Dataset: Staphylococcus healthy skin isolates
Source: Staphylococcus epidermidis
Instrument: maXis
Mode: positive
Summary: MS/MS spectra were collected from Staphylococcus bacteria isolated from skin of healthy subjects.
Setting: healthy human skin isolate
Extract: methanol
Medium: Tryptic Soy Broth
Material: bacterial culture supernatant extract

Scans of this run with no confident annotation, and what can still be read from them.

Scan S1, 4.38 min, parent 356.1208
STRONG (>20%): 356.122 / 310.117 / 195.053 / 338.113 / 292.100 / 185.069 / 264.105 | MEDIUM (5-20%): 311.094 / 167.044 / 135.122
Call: Mass differences fit H2O to 338.113, CH2O2 to 310.117. Formula: undetermined. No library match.

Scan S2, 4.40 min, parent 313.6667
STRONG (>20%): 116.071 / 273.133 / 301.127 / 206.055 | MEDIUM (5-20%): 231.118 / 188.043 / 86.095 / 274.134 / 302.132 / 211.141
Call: Low-mass fragments fit 86.095 C5H12N+. Formula: undetermined. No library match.

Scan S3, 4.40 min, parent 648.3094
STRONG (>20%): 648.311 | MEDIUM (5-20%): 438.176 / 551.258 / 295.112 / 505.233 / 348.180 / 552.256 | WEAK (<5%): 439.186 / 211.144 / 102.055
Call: Ion C31H43N7NaO7+, likely [M+Na]+ of C31H43N7O7; structure open. This ion alone may not settle the call. (p = 0.80).
Peak assignments: 648.311 = precursor; 102.055 = C4H8NO2+

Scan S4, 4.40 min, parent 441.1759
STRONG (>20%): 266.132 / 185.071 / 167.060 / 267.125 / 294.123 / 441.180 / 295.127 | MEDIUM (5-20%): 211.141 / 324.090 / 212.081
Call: Formula: undetermined. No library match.

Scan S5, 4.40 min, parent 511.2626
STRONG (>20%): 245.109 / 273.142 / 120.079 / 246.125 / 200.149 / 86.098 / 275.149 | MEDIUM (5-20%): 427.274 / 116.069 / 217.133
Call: Low-mass fragments fit 116.069 C5H10NO2+, 86.098 C5H12N+. Formula: undetermined. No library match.

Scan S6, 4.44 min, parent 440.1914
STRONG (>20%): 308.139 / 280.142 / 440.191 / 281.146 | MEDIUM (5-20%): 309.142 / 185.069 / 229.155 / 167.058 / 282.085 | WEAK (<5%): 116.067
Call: Ion C22H26N5O5+, likely [M+H]+ of C22H25N5O5; structure open. A better scan would help confirm this. (p = 0.74).
Candidates for C22H25N5O5 [M+H]+, with the chance of each: CC(C)CC(NC(=O)c1cc2c(cn1)[nH]c1ccccc12)C(=O)NC(CC(N)=O)C(=O)O (in silico) (0.13); something else (0.87)
Peak assignments: 440.191 = precursor; 308.139 = C18H18N3O2+

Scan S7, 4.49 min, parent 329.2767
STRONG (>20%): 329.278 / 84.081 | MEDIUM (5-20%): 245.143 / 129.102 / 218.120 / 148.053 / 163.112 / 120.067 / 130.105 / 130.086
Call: Best ion formula, uncertain: C18H37N2O3+. A better scan would help confirm this.

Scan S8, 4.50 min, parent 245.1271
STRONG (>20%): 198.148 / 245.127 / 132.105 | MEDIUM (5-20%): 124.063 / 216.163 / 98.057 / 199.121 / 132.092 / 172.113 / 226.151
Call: Best ion formula, uncertain: C14H17N2O2+. A better scan would help confirm this. Some main peaks are unassigned, so the spectrum may be mixed.
